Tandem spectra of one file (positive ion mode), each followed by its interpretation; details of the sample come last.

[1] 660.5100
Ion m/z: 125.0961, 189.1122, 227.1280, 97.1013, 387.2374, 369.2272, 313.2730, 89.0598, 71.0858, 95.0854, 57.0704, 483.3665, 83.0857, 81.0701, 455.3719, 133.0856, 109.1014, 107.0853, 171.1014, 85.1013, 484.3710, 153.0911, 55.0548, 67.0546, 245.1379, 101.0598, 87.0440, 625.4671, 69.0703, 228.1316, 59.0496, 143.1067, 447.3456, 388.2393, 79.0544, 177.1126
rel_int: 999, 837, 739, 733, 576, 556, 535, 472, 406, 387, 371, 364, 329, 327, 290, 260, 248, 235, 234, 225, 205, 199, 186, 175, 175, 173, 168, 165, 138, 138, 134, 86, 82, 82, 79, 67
Low-mass fragments fit 109.1014 C8H13+, 107.0853 C8H11+, 101.0598 C5H9O2+, 97.1013 C7H13+, 95.0854 C7H11+, 89.0598 C4H9O2+, 87.0440 C4H7O2+, 85.1013 C6H13+, 83.0857 C6H11+, 81.0701 C6H9+, 79.0544 C6H7+, 71.0858 C5H11+, 69.0703 C5H9+, 67.0546 C5H7+, 59.0496 C3H7O+, 57.0704 C4H9+, 55.0548 C4H7+. Commonly read as 89.0598 (polyethylene glycol unit), though other structures fit. No formula scored well. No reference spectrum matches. RT 337 s.

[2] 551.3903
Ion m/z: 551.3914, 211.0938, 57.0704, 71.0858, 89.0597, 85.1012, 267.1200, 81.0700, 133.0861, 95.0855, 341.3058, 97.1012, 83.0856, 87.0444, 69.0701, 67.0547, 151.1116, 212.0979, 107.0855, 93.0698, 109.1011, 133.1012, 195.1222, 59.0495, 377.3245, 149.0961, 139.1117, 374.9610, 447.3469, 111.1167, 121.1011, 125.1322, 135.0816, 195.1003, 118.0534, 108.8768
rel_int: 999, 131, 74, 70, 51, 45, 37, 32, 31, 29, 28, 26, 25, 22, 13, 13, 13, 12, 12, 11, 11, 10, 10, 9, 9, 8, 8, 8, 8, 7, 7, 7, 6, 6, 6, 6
Tentative composition C30H56NaO7+. RT 336 s.
Peak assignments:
- 551.3914 C30H56NaO7+ precursor
- 377.3245 C21H45O5+
- 341.3058 C21H41O3+
- 267.1200 C12H20NaO5+
- 211.0938 C9H16NaO4+
- 195.1222 C8H19O5+
- 195.1003 C9H16NaO3+
- 151.1116 C10H15O+
- 149.0961 C10H13O+
- 139.1117 C9H15O+
- 133.1012 C10H13+
- 125.1322 C9H17+
- 121.1011 C9H13+
- 111.1167 C8H15+
- 109.1011 C8H13+
- 107.0855 C8H11+
- 97.1012 C7H13+
- 95.0855 C7H11+
- 93.0698 C7H9+
- 87.0444 C4H7O2+
- 85.1012 C6H13+
- 83.0856 C6H11+
- 81.0700 C6H9+
- 71.0858 C5H11+
- 69.0701 C5H9+
- 67.0547 C5H7+
- 59.0495 C3H7O+
- 57.0704 C4H9+

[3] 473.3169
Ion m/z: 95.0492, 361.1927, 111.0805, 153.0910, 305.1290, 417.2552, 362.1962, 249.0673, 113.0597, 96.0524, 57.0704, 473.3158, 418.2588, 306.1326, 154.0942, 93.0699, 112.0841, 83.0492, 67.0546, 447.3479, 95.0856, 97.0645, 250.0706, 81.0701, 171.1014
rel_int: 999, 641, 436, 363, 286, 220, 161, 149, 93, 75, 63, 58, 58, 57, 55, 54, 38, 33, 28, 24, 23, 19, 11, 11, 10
The ion is C29H46O3P+. A better scan would help confirm this. RT 340 s.

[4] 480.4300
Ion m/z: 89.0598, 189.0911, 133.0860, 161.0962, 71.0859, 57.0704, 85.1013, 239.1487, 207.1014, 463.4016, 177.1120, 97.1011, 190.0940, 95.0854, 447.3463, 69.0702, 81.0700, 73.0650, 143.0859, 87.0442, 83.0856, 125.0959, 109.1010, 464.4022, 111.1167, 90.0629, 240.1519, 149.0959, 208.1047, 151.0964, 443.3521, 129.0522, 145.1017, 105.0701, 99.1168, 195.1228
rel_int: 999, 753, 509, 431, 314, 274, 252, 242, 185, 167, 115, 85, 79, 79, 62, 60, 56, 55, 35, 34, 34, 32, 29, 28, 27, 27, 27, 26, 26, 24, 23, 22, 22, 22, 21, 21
Low-mass fragments fit 97.1011 C7H13+, 95.0854 C7H11+, 89.0598 C4H9O2+, 85.1013 C6H13+, 81.0700 C6H9+, 73.0650 C4H9O+, 71.0859 C5H11+, 69.0702 C5H9+, 57.0704 C4H9+. Commonly read as 89.0598 (polyethylene glycol unit), though other structures fit. No formula scored well. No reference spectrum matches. RT 332 s.

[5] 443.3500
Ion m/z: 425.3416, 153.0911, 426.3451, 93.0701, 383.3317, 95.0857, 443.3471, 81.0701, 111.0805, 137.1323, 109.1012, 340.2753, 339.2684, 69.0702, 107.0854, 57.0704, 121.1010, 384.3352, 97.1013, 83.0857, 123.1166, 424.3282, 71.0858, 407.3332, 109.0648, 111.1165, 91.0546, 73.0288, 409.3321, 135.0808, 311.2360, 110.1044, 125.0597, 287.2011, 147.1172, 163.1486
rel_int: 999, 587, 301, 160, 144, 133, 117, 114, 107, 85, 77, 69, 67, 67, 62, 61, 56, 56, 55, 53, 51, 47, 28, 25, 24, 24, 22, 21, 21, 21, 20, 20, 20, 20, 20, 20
C29H47O3+; most likely C29H46O3 as [M+H]+. No structure assigned. RT 330 s.
Peak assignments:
- 443.3471 C29H47O3+ precursor
- 425.3416 C29H45O2+
- 383.3317 C27H43O+
- 339.2684 C24H35O+
- 153.0911 C9H13O2+
- 137.1323 C10H17+
- 123.1166 C9H15+
- 121.1010 C9H13+
- 111.0805 C7H11O+
- 109.1012 C8H13+
- 107.0854 C8H11+
- 97.1013 C7H13+
- 95.0857 C7H11+
- 93.0701 C7H9+
- 83.0857 C6H11+
- 81.0701 C6H9+
- 69.0702 C5H9+
- 57.0704 C4H9+
Chance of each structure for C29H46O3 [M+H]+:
- 7-Oxocholesteryl acetate, CC(=O)OC1CCC2(C)C(=CC(=O)C3C2CCC2(C)C(C(C)CCCC(C)C)CCC32)C1, p=0.24
- CC(=O)C1(O)CCC2(C)C(=CC(=O)C3C2CCC2(C)C(C(C)CCCC(C)C)CCC32)C1, p=0.04
- something else, p=0.72

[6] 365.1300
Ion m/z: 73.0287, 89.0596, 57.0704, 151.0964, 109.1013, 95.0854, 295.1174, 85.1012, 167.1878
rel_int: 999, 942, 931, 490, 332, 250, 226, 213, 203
Low-mass fragments fit 109.1013 C8H13+, 95.0854 C7H11+, 89.0596 C4H9O2+, 85.1012 C6H13+, 73.0287 C3H5O2+, 57.0704 C4H9+. Commonly read as 89.0596 (polyethylene glycol unit), though other structures fit. Tentative formulas, best first: C11H25O13+ (85% of fragment height). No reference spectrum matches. RT 332 s.

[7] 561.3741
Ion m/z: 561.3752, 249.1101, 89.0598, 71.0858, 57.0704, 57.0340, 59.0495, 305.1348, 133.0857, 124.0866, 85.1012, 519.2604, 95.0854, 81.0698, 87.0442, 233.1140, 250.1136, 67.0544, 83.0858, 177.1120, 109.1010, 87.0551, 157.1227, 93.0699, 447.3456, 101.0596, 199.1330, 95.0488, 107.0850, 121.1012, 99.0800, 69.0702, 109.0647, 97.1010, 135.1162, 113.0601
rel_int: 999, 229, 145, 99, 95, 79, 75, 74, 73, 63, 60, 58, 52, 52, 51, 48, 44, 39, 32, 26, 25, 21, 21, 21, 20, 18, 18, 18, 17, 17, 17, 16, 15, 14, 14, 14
C31H54NaO7+; most likely C31H54O7 as [M+Na]+. No structure assigned. This ion alone may not settle the call. RT 331 s.
Peak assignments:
- 561.3752 C31H54NaO7+ precursor
- 305.1348 C15H22NaO5+
- 249.1101 C12H18NaO4+
- 233.1140 C12H18NaO3+
- 199.1330 C11H19O3+
- 157.1227 C9H17O2+
- 135.1162 C10H15+
- 121.1012 C9H13+
- 113.0601 C6H9O2+
- 109.1010 C8H13+
- 109.0647 C7H9O+
- 107.0850 C8H11+
- 101.0596 C5H9O2+
- 99.0800 C6H11O+
- 97.1010 C7H13+
- 95.0854 C7H11+
- 95.0488 C6H7O+
- 93.0699 C7H9+
- 87.0442 C4H7O2+
- 85.1012 C6H13+
- 83.0858 C6H11+
- 81.0698 C6H9+
- 71.0858 C5H11+
- 69.0702 C5H9+
- 67.0544 C5H7+
- 59.0495 C3H7O+
- 57.0704 C4H9+
- 57.0340 C3H5O+

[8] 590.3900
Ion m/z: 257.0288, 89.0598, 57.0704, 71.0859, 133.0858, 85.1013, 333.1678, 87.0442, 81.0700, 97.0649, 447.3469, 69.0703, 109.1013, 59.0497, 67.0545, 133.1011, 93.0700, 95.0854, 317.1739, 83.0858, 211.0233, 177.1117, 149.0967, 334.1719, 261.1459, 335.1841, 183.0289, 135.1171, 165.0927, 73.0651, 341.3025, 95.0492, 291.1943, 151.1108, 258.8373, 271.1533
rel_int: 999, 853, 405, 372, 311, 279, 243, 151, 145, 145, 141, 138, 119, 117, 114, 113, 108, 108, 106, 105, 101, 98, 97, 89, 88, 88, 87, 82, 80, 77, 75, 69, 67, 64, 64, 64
Low-mass fragments fit 149.0967 C10H13O+, 135.1171 C10H15+, 133.1011 C10H13+, 109.1013 C8H13+, 97.0649 C6H9O+, 95.0854 C7H11+, 95.0492 C6H7O+, 93.0700 C7H9+, 89.0598 C4H9O2+, 87.0442 C4H7O2+, 85.1013 C6H13+, 83.0858 C6H11+, 81.0700 C6H9+, 73.0651 C4H9O+, 71.0859 C5H11+, 69.0703 C5H9+, 67.0545 C5H7+, 59.0497 C3H7O+, 57.0704 C4H9+. Commonly read as 89.0598 (polyethylene glycol unit), though other structures fit. No formula scored well. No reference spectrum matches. RT 330 s.

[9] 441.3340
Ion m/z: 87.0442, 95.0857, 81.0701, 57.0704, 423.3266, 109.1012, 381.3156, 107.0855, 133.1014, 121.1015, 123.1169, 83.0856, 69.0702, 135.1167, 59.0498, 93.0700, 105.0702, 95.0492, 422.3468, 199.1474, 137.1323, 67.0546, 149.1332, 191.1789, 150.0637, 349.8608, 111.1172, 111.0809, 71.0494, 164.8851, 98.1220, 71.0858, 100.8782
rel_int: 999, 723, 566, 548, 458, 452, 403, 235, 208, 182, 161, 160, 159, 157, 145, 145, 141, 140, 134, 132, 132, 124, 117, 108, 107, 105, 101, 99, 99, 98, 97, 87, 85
Tentative composition C29H45O3+. A better scan would help confirm this. RT 333 s.
Peak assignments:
- 423.3266 C29H43O2+
- 381.3156 C27H41O+
- 199.1474 C15H19+
- 191.1789 C14H23+
- 149.1332 C11H17+
- 137.1323 C10H17+
- 135.1167 C10H15+
- 133.1014 C10H13+
- 123.1169 C9H15+
- 121.1015 C9H13+
- 111.1172 C8H15+
- 111.0809 C7H11O+
- 109.1012 C8H13+
- 107.0855 C8H11+
- 105.0702 C8H9+
- 95.0857 C7H11+
- 95.0492 C6H7O+
- 93.0700 C7H9+
- 87.0442 C4H7O2+
- 83.0856 C6H11+
- 81.0701 C6H9+
- 71.0858 C5H11+
- 71.0494 C4H7O+
- 69.0702 C5H9+
- 67.0546 C5H7+
- 59.0498 C3H7O+
- 57.0704 C4H9+

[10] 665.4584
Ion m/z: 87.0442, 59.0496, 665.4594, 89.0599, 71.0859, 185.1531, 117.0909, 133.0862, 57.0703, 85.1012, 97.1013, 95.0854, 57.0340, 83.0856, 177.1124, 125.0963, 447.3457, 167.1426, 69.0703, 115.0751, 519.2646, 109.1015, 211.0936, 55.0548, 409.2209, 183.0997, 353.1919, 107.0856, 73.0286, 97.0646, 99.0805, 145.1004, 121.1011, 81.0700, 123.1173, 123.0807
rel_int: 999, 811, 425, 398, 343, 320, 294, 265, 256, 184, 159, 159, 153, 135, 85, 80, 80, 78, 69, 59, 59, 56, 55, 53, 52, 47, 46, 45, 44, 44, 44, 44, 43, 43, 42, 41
Tentative composition C36H66NaO9+. RT 337 s.
Peak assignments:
- 665.4594 C36H66NaO9+ precursor
- 409.2209 C20H34NaO7+
- 211.0936 C9H16NaO4+
- 185.1531 C11H21O2+
- 183.0997 C8H16NaO3+
- 167.1426 C11H19O+
- 145.1004 C11H13+
- 125.0963 C8H13O+
- 123.1173 C9H15+
- 123.0807 C8H11O+
- 121.1011 C9H13+
- 117.0909 C6H13O2+
- 115.0751 C6H11O2+
- 109.1015 C8H13+
- 107.0856 C8H11+
- 99.0805 C6H11O+
- 97.1013 C7H13+
- 97.0646 C6H9O+
- 95.0854 C7H11+
- 87.0442 C4H7O2+
- 85.1012 C6H13+
- 83.0856 C6H11+
- 81.0700 C6H9+
- 73.0286 C3H5O2+
- 71.0859 C5H11+
- 69.0703 C5H9+
- 59.0496 C3H7O+
- 57.0703 C4H9+
- 57.0340 C3H5O+
- 55.0548 C4H7+

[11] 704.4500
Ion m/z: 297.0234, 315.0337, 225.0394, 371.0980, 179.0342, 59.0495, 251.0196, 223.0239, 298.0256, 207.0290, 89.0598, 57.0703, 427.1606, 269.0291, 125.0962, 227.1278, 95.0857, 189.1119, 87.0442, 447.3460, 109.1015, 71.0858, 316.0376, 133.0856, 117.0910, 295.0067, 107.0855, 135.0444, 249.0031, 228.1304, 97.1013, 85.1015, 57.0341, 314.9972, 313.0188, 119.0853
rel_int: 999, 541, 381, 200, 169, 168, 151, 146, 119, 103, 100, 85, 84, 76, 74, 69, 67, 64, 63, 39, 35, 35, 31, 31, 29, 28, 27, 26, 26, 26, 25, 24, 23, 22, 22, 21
Tentative formulas, best first: C36H67NO10P+ (100% of fragment height). Assuming C36H67NO10P+: peaks explained: 251.0196 C11H7O7+, 227.1278 C12H19O4+, 225.0394 C10H9O6+, 223.0239 C10H7O6+, 207.0290 C10H7O5+, 189.1119 C9H17O4+, 179.0342 C9H7O4+, 125.0962 C8H13O+, 95.0857 C7H11+, 87.0442 C4H7O2+, 59.0495 C3H7O+, 57.0703 C4H9+. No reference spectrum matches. RT 339 s.

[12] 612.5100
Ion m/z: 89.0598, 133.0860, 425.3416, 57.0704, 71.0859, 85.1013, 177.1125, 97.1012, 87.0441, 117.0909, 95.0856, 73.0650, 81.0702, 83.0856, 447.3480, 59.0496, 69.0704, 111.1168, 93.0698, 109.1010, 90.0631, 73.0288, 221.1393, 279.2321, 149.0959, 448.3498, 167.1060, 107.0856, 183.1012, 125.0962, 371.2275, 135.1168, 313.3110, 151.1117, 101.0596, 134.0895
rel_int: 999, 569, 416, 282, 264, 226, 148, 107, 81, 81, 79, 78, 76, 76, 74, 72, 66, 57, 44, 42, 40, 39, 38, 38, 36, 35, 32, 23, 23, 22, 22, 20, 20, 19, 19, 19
Low-mass fragments fit 111.1168 C8H15+, 97.1012 C7H13+, 95.0856 C7H11+, 89.0598 C4H9O2+, 87.0441 C4H7O2+, 85.1013 C6H13+, 83.0856 C6H11+, 81.0702 C6H9+, 73.0650 C4H9O+, 71.0859 C5H11+, 69.0704 C5H9+, 59.0496 C3H7O+, 57.0704 C4H9+. Commonly read as 89.0598 (polyethylene glycol unit), though other structures fit. No formula scored well. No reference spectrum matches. RT 329 s.

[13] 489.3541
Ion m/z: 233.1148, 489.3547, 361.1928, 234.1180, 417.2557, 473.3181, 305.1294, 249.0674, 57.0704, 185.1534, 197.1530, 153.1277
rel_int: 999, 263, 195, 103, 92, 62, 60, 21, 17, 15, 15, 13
C28H50NaO5+; most likely C28H50O5 as [M+Na]+. No structure assigned. RT 340 s.
Peak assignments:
- 489.3547 C28H50NaO5+ precursor
- 233.1148 C12H18NaO3+

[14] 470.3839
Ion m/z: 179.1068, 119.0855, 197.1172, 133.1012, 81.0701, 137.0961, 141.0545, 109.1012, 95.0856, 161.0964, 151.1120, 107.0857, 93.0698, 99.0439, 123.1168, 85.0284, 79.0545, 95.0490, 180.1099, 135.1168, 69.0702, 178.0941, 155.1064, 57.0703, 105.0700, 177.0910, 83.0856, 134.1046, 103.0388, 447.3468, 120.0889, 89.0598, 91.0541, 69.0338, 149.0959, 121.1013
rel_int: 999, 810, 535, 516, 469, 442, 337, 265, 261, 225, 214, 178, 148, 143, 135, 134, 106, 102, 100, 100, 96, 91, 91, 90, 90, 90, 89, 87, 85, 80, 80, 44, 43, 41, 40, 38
C27H52NO5+; most likely C27H48O5 as [M+NH4]+. No structure assigned. RT 336 s.
Peak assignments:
- 197.1172 C11H17O3+
- 179.1068 C11H15O2+
- 177.0910 C11H13O2+
- 161.0964 C11H13O+
- 155.1064 C9H15O2+
- 151.1120 C10H15O+
- 149.0959 C10H13O+
- 141.0545 C7H9O3+
- 137.0961 C9H13O+
- 135.1168 C10H15+
- 133.1012 C10H13+
- 123.1168 C9H15+
- 119.0855 C9H11+
- 109.1012 C8H13+
- 107.0857 C8H11+
- 105.0700 C8H9+
- 103.0388 C4H7O3+
- 99.0439 C5H7O2+
- 95.0856 C7H11+
- 95.0490 C6H7O+
- 93.0698 C7H9+
- 91.0541 C7H7+
- 85.0284 C4H5O2+
- 83.0856 C6H11+
- 81.0701 C6H9+
- 79.0545 C6H7+
- 69.0702 C5H9+
- 69.0338 C4H5O+
- 57.0703 C4H9+

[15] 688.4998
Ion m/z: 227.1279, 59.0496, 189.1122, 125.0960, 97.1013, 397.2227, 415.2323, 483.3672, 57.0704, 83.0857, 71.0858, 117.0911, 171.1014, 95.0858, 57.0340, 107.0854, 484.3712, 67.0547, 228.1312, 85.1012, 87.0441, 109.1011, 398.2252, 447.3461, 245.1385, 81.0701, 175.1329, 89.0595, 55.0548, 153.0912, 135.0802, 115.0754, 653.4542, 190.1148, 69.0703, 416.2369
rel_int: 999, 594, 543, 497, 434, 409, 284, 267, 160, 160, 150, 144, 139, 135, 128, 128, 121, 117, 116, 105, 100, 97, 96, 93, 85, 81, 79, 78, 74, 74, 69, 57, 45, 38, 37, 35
Tentative composition C37H70NO10+. RT 334 s.
Peak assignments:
- 483.3672 C28H51O6+
- 415.2323 C21H35O8+
- 245.1385 C12H21O5+
- 227.1279 C12H19O4+
- 189.1122 C9H17O4+
- 175.1329 C9H19O3+
- 171.1014 C9H15O3+
- 153.0912 C9H13O2+
- 135.0802 C9H11O+
- 125.0960 C8H13O+
- 117.0911 C6H13O2+
- 115.0754 C6H11O2+
- 109.1011 C8H13+
- 107.0854 C8H11+
- 97.1013 C7H13+
- 95.0858 C7H11+
- 87.0441 C4H7O2+
- 85.1012 C6H13+
- 83.0857 C6H11+
- 81.0701 C6H9+
- 71.0858 C5H11+
- 67.0547 C5H7+
- 59.0496 C3H7O+
- 57.0704 C4H9+
- 57.0340 C3H5O+
- 55.0548 C4H7+

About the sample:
Sample origin: Homo sapiens
MS platform: Q Exactive
Run details: material: arm skin swab; time: day 6; extract: ethanol-water (9:1); method: C18 reverse phase, positive ESI, Q Exactive
Keywords: SEED, untargeted metabolomics, fecal
